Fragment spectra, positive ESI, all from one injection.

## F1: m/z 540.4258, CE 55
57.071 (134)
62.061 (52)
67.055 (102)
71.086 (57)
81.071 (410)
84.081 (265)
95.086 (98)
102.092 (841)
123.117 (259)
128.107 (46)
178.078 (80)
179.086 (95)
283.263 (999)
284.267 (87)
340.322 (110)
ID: C31H58NO6+; most likely C31H57NO6 as [M+H]+. No structure assigned. Confidence 0.80. RT = 11.8 min.
Assigned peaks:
- 57.071 C4H9+
- 62.061 C2H8NO+
- 67.055 C5H7+
- 71.086 C5H11+
- 81.071 C6H9+
- 84.081 C5H10N+
- 95.086 C7H11+
- 102.092 C5H12NO+
- 123.117 C9H15+
- 128.107 C7H14NO+
- 179.086 C14H11+
- 340.322 C21H42NO2+
Structure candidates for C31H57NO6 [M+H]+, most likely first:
- CCCCCCCCCCCCCCCC(=O)OCCN1C(C)(C)CC(OC(=O)CCC(=O)O)CC1(C)C (in silico): 18%
- not listed: 82%

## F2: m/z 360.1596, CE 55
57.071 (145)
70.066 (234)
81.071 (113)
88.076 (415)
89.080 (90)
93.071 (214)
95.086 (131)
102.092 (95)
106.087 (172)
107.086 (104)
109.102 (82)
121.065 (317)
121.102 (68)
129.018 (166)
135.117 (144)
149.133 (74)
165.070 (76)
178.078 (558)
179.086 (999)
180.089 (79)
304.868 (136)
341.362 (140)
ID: Best ion formula, uncertain: C23H22NO3+. The call may need more than this one scan. Confidence 0.81. RT = 11.8 min.
Assigned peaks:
- 57.071 C4H9+
- 70.066 C4H8N+
- 81.071 C6H9+
- 88.076 C4H10NO+
- 93.071 C7H9+
- 95.086 C7H11+
- 102.092 C5H12NO+
- 106.087 C4H12NO2+
- 107.086 C8H11+
- 109.102 C8H13+
- 121.065 C8H9O+
- 121.102 C9H13+
- 135.117 C10H15+
- 165.070 C13H9+
- 178.078 C14H10+•
- 179.086 C14H11+
Structure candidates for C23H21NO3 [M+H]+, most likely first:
- 9H-fluoren-9-ylmethyl N-[2-(4-hydroxyphenyl)ethyl]carbamate, O=C(NCCc1ccc(O)cc1)OCC1c2ccccc2-c2ccccc21 (in silico): 6%
- O=C(NC(CO)c1ccccc1)OCC1c2ccccc2-c2ccccc21: 3%
- CC(NC(=O)OCC1c2ccccc2-c2ccccc21)c1ccc(O)cc1: 3%
- not listed: 88%

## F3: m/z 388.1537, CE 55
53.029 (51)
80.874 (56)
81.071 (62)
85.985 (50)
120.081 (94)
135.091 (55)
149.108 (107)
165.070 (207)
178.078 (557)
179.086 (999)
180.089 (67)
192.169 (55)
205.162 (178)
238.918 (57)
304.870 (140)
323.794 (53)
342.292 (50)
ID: Best ion formula, uncertain: C24H22NO4+. A better scan would help confirm this. Confidence 0.83. RT = 11.8 min.
Assigned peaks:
- 81.071 C6H9+
- 120.081 C8H10N+
- 165.070 C13H9+
- 178.078 C14H10+•
- 179.086 C14H11+

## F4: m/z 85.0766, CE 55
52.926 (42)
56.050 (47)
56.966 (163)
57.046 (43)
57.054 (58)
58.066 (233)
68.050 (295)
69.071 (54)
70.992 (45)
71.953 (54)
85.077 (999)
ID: Best ion formula, uncertain: C4H9N2+. Confidence 0.89. RT = 11.8 min.
Assigned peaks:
- 56.050 C3H6N+ loss of CH3N
- 57.046 C2H5N2+ loss of C2H4
- 58.066 C3H8N+ loss of HCN
- 68.050 C4H6N+ loss of NH3
- 85.077 C4H9N2+ precursor

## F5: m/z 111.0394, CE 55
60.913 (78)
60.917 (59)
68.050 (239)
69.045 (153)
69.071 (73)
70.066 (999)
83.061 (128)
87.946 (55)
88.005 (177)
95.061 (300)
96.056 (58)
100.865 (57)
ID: Unassigned. The spectrum may be mixed. RT = 11.8 min

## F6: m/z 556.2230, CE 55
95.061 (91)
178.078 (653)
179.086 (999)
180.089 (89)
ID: Fragments with one fitting formula: 95.061 C5H7N2+. Formula candidates: C27H34N5O6S+ (100% of fragment height). RT = 11.8 min

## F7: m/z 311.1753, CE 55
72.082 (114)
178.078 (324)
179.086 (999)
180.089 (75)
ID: [M+H]+ of C19H22N2O2; a weak lead is NCCCCNC(=O)OCC1c2ccccc2-c2ccccc21 or something close to it. Likely class: Fluorenes. Confidence 0.52. RT = 11.8 min.
Assigned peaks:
- 72.082 C4H10N+
- 178.078 C14H10+•
- 179.086 C14H11+
Structure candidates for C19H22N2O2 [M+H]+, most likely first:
- NCCCCNC(=O)OCC1c2ccccc2-c2ccccc21: 46%
- not listed: 54%

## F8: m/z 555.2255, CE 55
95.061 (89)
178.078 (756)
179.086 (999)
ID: C34H32N2NaO4+; most likely C34H32N2O4 as [M+Na]+. No structure assigned. This ion alone may not settle the call. Confidence 0.87. RT = 11.8 min.
Assigned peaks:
- 95.061 C5H7N2+
- 178.078 C14H10+•
- 179.086 C14H11+

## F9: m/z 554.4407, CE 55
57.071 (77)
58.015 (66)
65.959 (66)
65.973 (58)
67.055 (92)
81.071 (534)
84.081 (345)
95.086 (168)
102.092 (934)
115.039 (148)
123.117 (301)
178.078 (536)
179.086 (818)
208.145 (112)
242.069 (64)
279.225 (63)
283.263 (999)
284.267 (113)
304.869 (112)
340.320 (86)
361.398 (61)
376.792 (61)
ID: Fragments with one fitting formula: 123.117 C9H15+, 115.039 C5H7O3+, 102.092 C5H12NO+, 95.086 C7H11+, 84.081 C5H10N+, 81.071 C6H9+, 67.055 C5H7+, 57.071 C4H9+. Often a marker: 84.081 (lysine or pipecolate immonium); isomers are possible. The spectrum may be mixed. RT = 11.8 min

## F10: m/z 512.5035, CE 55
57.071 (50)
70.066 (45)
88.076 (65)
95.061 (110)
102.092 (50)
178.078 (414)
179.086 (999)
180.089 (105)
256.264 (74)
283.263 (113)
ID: C32H66NO3+; most likely C32H62O3 as [M+NH4]+. No structure assigned. RT = 11.8 min

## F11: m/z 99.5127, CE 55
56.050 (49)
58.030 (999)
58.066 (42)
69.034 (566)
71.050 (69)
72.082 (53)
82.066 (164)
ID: No confident match or formula. The spectrum may be mixed. RT = 11.8 min

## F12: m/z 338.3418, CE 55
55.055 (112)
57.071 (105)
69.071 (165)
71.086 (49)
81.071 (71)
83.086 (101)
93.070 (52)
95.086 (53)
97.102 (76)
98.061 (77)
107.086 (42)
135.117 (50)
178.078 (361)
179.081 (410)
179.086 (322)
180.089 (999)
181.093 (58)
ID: Best ion formula, uncertain: C22H44NO+. Much of the strong signal is not assigned to this ion. The spectrum may be mixed. RT = 11.8 min

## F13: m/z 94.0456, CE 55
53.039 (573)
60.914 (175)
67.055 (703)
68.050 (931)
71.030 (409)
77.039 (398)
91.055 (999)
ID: Unknown. RT = 11.9 min

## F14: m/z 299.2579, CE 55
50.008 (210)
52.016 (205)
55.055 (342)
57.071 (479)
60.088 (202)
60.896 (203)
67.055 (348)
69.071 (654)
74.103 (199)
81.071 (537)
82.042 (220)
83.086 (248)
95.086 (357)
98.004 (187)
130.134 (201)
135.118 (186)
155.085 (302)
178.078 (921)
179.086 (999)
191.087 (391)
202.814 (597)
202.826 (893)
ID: C18H35O3+; most likely C18H34O3 as [M+H]+. No structure assigned. Much of the strong signal is not assigned to this ion. RT = 11.9 min

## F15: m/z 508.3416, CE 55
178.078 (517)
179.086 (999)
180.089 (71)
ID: Best ion formula, uncertain: C32H46NO4+. Likely class: Fluorenes. Confidence 0.74. RT = 11.9 min.
Assigned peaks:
- 178.078 C14H10+•
- 179.086 C14H11+

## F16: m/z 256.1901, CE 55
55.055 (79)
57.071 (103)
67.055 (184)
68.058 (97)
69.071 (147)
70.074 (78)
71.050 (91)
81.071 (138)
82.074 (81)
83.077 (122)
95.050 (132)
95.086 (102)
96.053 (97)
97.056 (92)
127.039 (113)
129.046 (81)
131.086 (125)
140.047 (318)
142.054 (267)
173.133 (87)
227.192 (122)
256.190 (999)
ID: Fragments with one fitting formula: 127.039 C6H7O3+, 95.086 C7H11+, 95.050 C6H7O+, 81.071 C6H9+, 71.050 C4H7O+, 69.071 C5H9+, 67.055 C5H7+. RT = 11.9 min

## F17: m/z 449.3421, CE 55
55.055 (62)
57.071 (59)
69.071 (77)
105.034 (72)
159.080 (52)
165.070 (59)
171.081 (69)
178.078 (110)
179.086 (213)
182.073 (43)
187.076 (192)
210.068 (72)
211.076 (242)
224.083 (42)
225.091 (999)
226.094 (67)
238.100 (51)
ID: Best ion formula, uncertain: C31H45O2+. Confidence 0.70. RT = 11.9 min.
Assigned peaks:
- 55.055 C4H7+
- 57.071 C4H9+
- 69.071 C5H9+
- 105.034 C7H5O+
- 159.080 C11H11O+
- 165.070 C13H9+
- 171.081 C12H11O+
- 178.078 C14H10+•
- 179.086 C14H11+
- 187.076 C12H11O2+
- 211.076 C14H11O2+
- 225.091 C15H13O2+
Structure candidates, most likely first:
- CC(=CCC1=C(C)C(=O)c2ccccc2C1=O)CCC=C(C)CCCC(C)CCCC(C)C as [M+H]+: 21%
- CC1=C(C=CC(C)(O)CCCC(C)CCCC(C)CCCC(C)C)C(=O)c2ccccc2C1=O as [M+H-H2O]+: 7%
- not listed: 72%

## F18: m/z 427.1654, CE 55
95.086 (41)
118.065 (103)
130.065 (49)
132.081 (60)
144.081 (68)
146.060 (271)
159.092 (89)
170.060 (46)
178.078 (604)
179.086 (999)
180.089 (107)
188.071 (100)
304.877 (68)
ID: Likely O=C(NC(Cc1c[nH]c2ccccc12)C(=O)O)OCC1c2ccccc2-c2ccccc21 (C26H22N2O4, [M+H]+). Likely class: Fluorenes. Confidence 0.89. RT = 11.9 min.
Assigned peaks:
- 95.086 C7H11+
- 118.065 C8H8N+ from *c1c[nH]c2ccccc12
- 130.065 C9H8N+ indolylmethyl (quinolinium)
- 132.081 C9H10N+ from *Cc1c[nH]c2ccccc12
- 144.081 C10H10N+
- 146.060 C9H8NO+
- 159.092 C10H11N2+ tryptophan immonium
- 170.060 C11H8NO+
- 178.078 C14H10+•
- 179.086 C14H11+ from *CC1c2ccccc2-c2ccccc21
- 188.071 C11H10NO2+ from *C(Cc1c[nH]c2ccccc12)C(=O)O
Structure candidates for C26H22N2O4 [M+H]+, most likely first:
- O=C(NC(Cc1c[nH]c2ccccc12)C(=O)O)OCC1c2ccccc2-c2ccccc21: 89%
- not listed: 11%

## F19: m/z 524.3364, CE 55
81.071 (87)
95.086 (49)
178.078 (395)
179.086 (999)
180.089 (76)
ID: Fragments with one fitting formula: 81.071 C6H9+. Formula candidates: C32H46NO5+ (63% of fragment height). RT = 11.9 min

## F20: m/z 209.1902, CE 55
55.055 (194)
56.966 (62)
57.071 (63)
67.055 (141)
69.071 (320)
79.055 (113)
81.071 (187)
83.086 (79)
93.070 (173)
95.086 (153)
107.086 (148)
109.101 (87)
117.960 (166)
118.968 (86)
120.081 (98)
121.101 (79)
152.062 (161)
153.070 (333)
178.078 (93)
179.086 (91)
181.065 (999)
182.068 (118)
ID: C14H25O+; most likely C14H24O as [M+H]+. No structure assigned. Much of the strong signal is not assigned to this ion. RT = 11.9 min

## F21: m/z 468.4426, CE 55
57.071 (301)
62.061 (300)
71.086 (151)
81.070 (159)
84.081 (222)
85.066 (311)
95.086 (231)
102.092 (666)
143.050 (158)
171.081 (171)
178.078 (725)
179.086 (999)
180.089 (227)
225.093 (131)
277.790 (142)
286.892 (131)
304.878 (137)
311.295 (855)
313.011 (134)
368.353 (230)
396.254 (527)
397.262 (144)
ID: C29H58NO3+; most likely C29H57NO3 as [M+H]+. No structure assigned. RT = 11.9 min

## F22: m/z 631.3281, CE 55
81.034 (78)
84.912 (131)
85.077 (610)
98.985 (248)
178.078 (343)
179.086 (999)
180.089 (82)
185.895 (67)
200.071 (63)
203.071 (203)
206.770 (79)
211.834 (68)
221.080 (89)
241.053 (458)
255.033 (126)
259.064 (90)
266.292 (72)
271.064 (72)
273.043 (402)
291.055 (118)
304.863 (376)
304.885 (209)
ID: Fragments with one fitting formula: 85.077 C4H9N2+, 81.034 C5H5O+. RT = 12.0 min

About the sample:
Organism: Bacteroides fragilis
MS platform: Thermo Q-Exactive HF
Study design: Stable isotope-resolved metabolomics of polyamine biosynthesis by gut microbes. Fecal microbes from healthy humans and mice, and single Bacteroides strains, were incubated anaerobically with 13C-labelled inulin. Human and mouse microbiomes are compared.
Time: 24 h
Strain: ATCC 25285
Treatment: 13C-labelled inulin tracer
Method: Fmoc-derivatization-LC-HRMS
Material: microbial cells
Dataset: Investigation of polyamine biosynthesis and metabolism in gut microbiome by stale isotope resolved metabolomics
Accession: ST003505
